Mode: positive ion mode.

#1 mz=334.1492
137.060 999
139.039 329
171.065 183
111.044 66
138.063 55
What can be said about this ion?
[M+NH4]+ of C14H20O8; a weak lead is vanilloloside, COc1cc(CO)ccc1OC1OC(CO)C(O)C(O)C1O or something close to it. RT = 114 s.
Annotated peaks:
111.044 = C6H7O2+
137.060 = C8H9O2+
139.039 = C7H7O3+
171.065 = C8H11O4+
Structure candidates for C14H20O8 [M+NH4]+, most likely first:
vanilloloside, COc1cc(CO)ccc1OC1OC(CO)C(O)C(O)C1O 0.12
2-Hydroxy-4-(2-hydroxyethyl)phenyl-beta-D-glucopyranoside, OCCc1ccc(OC2OC(CO)C(O)C(O)C2O)c(O)c1 0.09
OCC1OC(OCCc2ccc(O)cc2O)C(O)C(O)C1O 0.03
none of these 0.76

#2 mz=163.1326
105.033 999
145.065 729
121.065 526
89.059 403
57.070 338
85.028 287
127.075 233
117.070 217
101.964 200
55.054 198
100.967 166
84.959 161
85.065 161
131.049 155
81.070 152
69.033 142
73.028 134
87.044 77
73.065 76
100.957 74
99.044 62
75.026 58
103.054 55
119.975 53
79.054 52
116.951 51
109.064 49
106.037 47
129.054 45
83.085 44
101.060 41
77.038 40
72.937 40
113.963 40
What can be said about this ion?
Likely formula C8H18O3 ([M+H]+, ion C8H19O3+). Some main peaks are unassigned, so the spectrum may be mixed. RT = 116 s

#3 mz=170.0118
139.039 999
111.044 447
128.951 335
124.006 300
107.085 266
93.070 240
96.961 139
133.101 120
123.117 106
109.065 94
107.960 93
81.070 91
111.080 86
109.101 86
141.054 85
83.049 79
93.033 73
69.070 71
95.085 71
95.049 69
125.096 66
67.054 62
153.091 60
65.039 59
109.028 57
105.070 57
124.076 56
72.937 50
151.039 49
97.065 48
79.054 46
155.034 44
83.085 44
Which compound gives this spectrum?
Neutral losses: CH2O2 to 124.006. Low-mass fragments fit 109.028 C6H5O2+, 95.049 C6H7O+, 93.033 C6H5O+, 65.039 C5H5+. No confident formula. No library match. RT = 118 s

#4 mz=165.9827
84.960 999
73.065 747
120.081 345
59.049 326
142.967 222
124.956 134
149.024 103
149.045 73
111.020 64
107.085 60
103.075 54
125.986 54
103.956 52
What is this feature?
Reads as inorganic or metal-containing ion. RT = 119 s

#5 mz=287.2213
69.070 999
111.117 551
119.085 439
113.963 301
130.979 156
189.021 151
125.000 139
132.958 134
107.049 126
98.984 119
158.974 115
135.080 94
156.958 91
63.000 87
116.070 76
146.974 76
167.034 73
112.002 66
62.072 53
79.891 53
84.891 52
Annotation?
Ion formula probably C16H31O4+. The call may need more than this one scan. RT = 120 s.
Annotated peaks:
69.070 = C5H9+
107.049 = C7H7O+
111.117 = C8H15+
119.085 = C9H11+
135.080 = C9H11O+
Structure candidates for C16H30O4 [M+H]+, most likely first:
2,2,4-Trimethyl-1,3-pentadienol diisobutyrate, CC(C)C(=O)OCC(C)(C)C(OC(=O)C(C)C)C(C)C 0.43
none of these 0.57

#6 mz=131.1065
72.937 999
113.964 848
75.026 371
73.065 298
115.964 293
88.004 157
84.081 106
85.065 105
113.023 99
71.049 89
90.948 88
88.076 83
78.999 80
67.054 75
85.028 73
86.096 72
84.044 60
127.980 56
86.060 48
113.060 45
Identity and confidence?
Neutral losses: C2H6O to 85.065. Low-mass fragments fit 88.076 C4H10NO+, 86.096 C5H12N+, 85.065 C5H9O+, 84.081 C5H10N+, 73.065 C4H9O+, 71.049 C4H7O+. No confident formula. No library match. RT = 121 s

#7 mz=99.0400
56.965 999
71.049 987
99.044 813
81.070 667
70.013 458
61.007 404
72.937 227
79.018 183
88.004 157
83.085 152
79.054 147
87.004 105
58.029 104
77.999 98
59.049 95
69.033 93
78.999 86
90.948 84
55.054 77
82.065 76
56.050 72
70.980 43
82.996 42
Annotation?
Low-mass fragments fit 59.049 C3H7O+. No confident formula. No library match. RT = 122 s

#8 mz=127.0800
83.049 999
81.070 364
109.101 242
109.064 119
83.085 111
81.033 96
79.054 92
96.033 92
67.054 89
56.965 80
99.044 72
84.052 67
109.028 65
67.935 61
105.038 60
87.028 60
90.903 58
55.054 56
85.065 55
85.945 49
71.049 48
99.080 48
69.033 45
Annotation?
No confident formula. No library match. RT = 126 s

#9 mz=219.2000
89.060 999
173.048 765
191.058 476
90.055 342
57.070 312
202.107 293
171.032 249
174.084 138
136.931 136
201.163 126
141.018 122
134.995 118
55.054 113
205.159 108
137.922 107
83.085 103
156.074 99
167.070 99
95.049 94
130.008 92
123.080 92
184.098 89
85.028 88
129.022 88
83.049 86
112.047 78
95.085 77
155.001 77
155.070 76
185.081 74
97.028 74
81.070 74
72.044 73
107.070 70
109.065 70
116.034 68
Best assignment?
No confident formula. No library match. RT = 127 s

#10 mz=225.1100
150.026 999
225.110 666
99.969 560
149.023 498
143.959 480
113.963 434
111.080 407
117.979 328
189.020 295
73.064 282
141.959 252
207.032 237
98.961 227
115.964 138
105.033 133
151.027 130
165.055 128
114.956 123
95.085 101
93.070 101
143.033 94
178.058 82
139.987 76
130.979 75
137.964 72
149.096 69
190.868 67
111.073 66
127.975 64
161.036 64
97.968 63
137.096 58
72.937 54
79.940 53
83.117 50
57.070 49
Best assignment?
Low-mass fragments fit 137.096 C9H13O+, 95.085 C7H11+, 93.070 C7H9+. No confident formula. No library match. RT = 132 s

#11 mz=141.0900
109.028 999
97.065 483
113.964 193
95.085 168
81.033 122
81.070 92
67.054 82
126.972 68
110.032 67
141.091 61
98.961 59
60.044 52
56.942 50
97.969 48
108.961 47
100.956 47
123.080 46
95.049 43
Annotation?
Ion formula probably C8H13O2+. This ion alone may not settle the call. Some main peaks are unassigned, so the spectrum may be mixed. RT = 132 s

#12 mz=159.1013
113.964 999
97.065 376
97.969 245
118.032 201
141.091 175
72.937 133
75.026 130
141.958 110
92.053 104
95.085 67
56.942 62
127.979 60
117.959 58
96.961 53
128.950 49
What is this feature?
Likely formula C8H14O3 ([M+H]+, ion C8H15O3+). Some main peaks are unassigned, so the spectrum may be mixed. RT = 134 s

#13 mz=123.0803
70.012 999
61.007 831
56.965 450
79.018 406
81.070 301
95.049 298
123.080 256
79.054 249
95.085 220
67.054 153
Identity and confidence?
Likely formula C8H10O ([M+H]+, ion C8H11O+). RT = 138 s.
Annotated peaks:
67.054 = C5H7+
79.018 = C5H3O+
79.054 = C6H7+
81.070 = C6H9+
95.049 = C6H7O+
95.085 = C7H11+
123.080 = precursor
Structure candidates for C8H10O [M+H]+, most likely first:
1-Phenylethanol, CC(O)c1ccccc1 0.09
2-Methylbenzyl alcohol, Cc1ccccc1CO 0.05
3-methylbenzyl alcohol, Cc1cccc(CO)c1 0.04
none of these 0.82

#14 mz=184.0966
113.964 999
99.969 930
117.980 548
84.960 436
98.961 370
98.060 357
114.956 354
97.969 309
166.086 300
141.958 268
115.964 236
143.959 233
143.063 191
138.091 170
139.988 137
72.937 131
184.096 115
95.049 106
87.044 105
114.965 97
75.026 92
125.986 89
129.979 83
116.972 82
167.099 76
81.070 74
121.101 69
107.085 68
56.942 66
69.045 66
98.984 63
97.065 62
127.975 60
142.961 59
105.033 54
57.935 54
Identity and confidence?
Ion formula probably C9H14NO3+. This ion alone may not settle the call. Some main peaks are unassigned, so the spectrum may be mixed. RT = 140 s

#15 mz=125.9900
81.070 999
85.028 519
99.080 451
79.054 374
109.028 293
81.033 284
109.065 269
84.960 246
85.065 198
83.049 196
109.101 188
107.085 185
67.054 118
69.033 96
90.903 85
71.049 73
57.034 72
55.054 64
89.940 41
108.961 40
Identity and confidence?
No confident formula. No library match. RT = 140 s

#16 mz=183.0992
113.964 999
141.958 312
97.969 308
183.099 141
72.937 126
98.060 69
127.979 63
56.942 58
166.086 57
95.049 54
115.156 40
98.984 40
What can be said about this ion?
No confident formula. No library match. RT = 140 s

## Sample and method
Organisms in the study include: Bacteria, Fungi
Instrument: Q Exactive Plus
Study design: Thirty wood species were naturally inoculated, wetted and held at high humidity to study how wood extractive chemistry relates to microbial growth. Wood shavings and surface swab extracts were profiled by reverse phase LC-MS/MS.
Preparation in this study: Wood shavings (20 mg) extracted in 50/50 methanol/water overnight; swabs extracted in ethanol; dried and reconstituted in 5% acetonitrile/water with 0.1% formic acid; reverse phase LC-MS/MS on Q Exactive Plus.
Extract: 50% methanol soak
Method: reverse phase LC-MS/MS, Q Exactive Plus
Material: wood shavings extract
Study: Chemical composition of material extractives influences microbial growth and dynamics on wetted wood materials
